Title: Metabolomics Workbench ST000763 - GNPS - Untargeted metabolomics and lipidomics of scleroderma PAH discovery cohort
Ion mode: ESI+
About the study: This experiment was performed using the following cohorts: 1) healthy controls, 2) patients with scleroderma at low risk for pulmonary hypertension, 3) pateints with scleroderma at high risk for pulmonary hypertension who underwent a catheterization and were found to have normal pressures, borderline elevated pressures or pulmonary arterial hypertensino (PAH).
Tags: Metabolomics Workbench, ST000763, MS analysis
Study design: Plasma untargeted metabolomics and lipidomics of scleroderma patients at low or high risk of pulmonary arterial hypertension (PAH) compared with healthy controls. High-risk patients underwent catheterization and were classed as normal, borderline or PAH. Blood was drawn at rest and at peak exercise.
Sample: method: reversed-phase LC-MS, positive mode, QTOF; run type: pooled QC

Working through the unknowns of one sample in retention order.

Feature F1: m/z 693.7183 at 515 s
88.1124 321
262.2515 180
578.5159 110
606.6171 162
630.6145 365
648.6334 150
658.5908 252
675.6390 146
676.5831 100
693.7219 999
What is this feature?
Reads as inorganic or metal-containing ion. This scan alone may not settle the call. Confidence 0.78.

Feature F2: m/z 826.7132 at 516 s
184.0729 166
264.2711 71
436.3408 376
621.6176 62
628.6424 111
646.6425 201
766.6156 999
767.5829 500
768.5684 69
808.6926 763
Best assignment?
The ion is C49H96NO8+. This scan alone may not settle the call.

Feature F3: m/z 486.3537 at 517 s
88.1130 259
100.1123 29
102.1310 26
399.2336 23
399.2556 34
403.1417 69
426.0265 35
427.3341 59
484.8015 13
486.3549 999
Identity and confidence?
Ion formula probably C28H49NNaO4+. Another ion of the same compound would help confirm this. Confidence 0.71.
Fragment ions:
486.3549 precursor
100.1123 C6H14N+
88.1130 C5H14N+

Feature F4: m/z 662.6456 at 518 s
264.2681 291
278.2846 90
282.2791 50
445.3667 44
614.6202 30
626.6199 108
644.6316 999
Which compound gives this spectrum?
Tentatively the lipid Cer 43:2;O2 (C43H83NO3, [M+H]+). Confidence 0.58.
Fragment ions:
644.6316 C43H82NO2+ (H2O lost)
282.2791 C18H36NO+
278.2846 C19H36N+
264.2681 C18H34N+

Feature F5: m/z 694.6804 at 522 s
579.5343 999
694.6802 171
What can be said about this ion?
Reads as inorganic or metal-containing ion. Confidence 0.80.

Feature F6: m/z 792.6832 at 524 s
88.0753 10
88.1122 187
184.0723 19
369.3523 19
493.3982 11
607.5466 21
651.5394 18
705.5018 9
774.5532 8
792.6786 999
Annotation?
By mass alone: 88.1122 C5H14N+, 88.0753 C4H10NO+. No confident formula. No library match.

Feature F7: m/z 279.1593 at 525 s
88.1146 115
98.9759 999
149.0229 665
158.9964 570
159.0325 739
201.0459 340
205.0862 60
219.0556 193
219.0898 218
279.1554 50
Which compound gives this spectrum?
Probably not a sample metabolite as such: calcium adduct ion, CaC10H27N2O4+. Confidence 0.73.

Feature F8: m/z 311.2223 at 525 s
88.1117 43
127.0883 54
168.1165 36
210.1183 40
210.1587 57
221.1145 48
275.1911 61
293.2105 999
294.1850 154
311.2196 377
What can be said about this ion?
C18H31O4+; most likely C18H30O4 as [M+H]+. No structure assigned. This scan alone may not settle the call. Confidence 0.70.
Fragment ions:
311.2196 precursor
293.2105 C18H29O3+ (H2O lost)

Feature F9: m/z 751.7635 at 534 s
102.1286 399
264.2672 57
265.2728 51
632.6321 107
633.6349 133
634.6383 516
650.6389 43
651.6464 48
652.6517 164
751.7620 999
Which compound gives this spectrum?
By mass alone: 102.1286 C6H16N+. Ranked ion formulas (unconfirmed): C48H99N2O3+ (47% of fragment height). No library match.

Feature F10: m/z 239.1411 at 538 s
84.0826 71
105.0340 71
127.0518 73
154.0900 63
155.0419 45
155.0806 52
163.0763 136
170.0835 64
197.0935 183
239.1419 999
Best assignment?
Precursor loses C3H6 to 197.0935. No confident formula. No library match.

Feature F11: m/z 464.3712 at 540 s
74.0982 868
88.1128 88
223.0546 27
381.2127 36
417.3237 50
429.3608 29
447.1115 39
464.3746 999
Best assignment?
Ion formula probably C28H50NO4+. This scan alone may not settle the call.

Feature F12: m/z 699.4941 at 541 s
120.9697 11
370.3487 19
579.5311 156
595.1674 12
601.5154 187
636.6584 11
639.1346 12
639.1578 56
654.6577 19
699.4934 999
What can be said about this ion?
C37H73NaO8P+; most likely C37H73O8P as [M+Na]+. No structure assigned. This scan alone may not settle the call. Confidence 0.79.
Fragment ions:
699.4934 precursor
601.5154 C37H70NaO4+ (H3PO4 lost)
579.5311 C35H72NaO4+

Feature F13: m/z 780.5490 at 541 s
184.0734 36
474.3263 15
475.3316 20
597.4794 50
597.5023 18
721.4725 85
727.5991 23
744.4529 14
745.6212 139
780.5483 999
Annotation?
Ion formula probably C42H80NNaO8P+. This spectrum alone may not be enough to confirm it.

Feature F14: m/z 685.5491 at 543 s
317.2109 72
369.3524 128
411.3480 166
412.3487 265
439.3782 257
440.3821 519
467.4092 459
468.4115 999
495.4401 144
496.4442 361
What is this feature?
Ion formula probably C45H74NaO3+. Another ion of the same compound would help confirm this. Some main peaks are unassigned, so the spectrum may be mixed.

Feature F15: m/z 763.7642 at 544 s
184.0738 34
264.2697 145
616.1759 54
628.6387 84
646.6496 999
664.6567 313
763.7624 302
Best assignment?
C49H99N2O3+; most likely C49H95NO3 as [M+NH4]+. No structure assigned. Confidence 0.75.
Fragment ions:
763.7624 precursor
664.6567 C43H86NO3+ (C6H13N lost)
646.6496 C43H84NO2+
264.2697 C18H34N+

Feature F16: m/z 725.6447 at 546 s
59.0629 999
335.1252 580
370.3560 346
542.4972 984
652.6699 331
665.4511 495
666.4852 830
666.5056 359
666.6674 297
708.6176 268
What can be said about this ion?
Precursor loses NH3 to 708.6176. No confident formula. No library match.

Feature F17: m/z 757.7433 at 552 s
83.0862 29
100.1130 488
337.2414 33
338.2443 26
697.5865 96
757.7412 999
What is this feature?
By mass alone: 100.1130 C6H14N+, 83.0862 C6H11+. No confident formula. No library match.

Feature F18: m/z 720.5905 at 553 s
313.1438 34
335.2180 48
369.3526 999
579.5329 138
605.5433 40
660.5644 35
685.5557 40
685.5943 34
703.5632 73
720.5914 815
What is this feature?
Tentatively CCCCCC(O)C=CC1C(=O)C=CC1CC=CCCCC(=O)OC1CCC2(C)C(=CCC3C2CCC2(C)C(C(C)CCCC(C)C)CCC32)C1 (C47H74O4, [M+NH4]+). Confidence 0.59.
Fragment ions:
720.5914 precursor
703.5632 C47H75O4+ (NH3 lost)
579.5329 C37H71O4+
369.3526 C27H45+
Candidates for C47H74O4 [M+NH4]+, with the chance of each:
CCCCCC(O)C=CC1C(=O)C=CC1CC=CCCCC(=O)OC1CCC2(C)C(=CCC3C2CCC2(C)C(C(C)CCCC(C)C)CCC32)C1: 0.59
other: 0.41

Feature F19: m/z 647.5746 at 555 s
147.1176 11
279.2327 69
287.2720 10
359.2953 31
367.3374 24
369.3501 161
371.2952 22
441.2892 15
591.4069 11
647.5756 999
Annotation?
Tentatively the lipid CE 18:3 (C45H74O2, [M+H]+). Confidence 0.50.
Fragment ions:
647.5756 precursor
371.2952 C25H39O2+
369.3501 C27H45+
367.3374 C27H43+
359.2953 C24H39O2+
287.2720 C21H35+
279.2327 C18H31O2+
147.1176 C11H15+

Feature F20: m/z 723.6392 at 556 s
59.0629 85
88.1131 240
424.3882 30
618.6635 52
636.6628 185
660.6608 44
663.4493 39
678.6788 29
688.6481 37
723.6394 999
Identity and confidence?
Ion formula probably C47H83N2O3+. Another ion of the same compound would help confirm this.

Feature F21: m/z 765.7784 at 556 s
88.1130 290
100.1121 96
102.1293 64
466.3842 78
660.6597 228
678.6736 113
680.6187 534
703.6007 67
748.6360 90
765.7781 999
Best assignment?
By mass alone: 100.1121 C6H14N+, 88.1130 C5H14N+. No confident formula. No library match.

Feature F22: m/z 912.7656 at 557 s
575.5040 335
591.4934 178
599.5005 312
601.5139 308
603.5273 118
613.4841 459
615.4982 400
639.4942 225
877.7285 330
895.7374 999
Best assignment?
Ion formula probably C57H102NO7+.
Fragment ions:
895.7374 C57H99O7+ (NH3 lost)
877.7285 C57H97O6+ (H2O + NH3 lost)
615.4982 C39H67O5+
613.4841 C39H65O5+
599.5005 C39H67O4+
575.5040 C37H67O4+

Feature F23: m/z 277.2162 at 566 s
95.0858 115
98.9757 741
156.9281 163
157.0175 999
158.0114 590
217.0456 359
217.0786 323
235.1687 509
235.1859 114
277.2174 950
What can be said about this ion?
Ion formula probably C18H29O2+. Another ion of the same compound would help confirm this. Some main peaks are unassigned, so the spectrum may be mixed.

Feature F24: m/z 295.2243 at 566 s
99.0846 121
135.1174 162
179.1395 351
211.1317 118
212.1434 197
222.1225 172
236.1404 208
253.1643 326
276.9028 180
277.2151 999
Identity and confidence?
Precursor loses H2O to 277.2151. No confident formula. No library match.

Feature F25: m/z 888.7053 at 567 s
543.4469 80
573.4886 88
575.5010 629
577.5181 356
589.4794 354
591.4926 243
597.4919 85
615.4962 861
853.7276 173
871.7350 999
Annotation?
The ion is C57H94NO6+. Class: Glycerolipids. Confidence 0.98.
Fragment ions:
615.4962 C39H67O5+
589.4794 C37H65O5+
577.5181 C37H69O4+
575.5010 C37H67O4+
573.4886 C37H65O4+

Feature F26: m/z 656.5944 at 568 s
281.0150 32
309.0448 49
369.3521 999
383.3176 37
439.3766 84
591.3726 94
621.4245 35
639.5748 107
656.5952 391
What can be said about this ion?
Ranked ion formulas (unconfirmed): C43H78NO3+ (34% of fragment height). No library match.

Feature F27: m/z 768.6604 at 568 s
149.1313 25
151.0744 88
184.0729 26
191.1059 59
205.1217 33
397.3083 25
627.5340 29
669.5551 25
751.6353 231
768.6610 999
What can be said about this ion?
C53H86NO2+; most likely C53H82O2 as [M+NH4]+. No structure assigned. Confidence 0.72.
Fragment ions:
768.6610 precursor
751.6353 C53H83O2+ (NH3 lost)
627.5340 C44H69NO+•
397.3083 C27H41O2+
205.1217 C13H17O2+
191.1059 C12H15O2+
Candidates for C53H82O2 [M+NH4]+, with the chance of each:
plastochromanol 8, CC(C)=CCCC(C)=CCCC(C)=CCCC(C)=CCCC(C)=CCCC(C)=CCCC(C)=CCCC(C)=CCCC1(C)CCc2cc(O)c(C)c(C)c2O1: 0.30
plastoquinol-9, CC(C)=CCCC(C)=CCCC(C)=CCCC(C)=CCCC(C)=CCCC(C)=CCCC(C)=CCCC(C)=CCCC(C)=CCc1cc(O)c(C)c(C)c1O: 0.17
other: 0.53

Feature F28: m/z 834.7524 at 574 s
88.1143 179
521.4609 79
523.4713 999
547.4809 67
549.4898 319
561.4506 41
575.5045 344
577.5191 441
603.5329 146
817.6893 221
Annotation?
Ion formula probably C52H100NO6+. Confidence 0.63.
Fragment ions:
603.5329 C39H71O4+
577.5191 C37H69O4+
575.5045 C37H67O4+
549.4898 C35H65O4+
523.4713 C33H63O4+

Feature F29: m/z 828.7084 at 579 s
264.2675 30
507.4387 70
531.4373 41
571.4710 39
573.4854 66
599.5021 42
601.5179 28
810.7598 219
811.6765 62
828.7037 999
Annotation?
Ion formula probably C52H94NO6+. Confidence 0.85.
Fragment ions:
828.7037 precursor
811.6765 C52H91O6+ (NH3 lost)
601.5179 C39H69O4+
599.5021 C39H67O4+
573.4854 C37H65O4+
571.4710 C37H63O4+
507.4387 C32H59O4+
264.2675 C18H34N+

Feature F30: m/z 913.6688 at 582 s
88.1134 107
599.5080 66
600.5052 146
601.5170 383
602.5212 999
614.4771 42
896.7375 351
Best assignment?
Ion formula probably C57H94KO6+.
Fragment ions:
602.5212 C41H71K+•
601.5170 C39H69O4+
600.5052 C41H69K+•
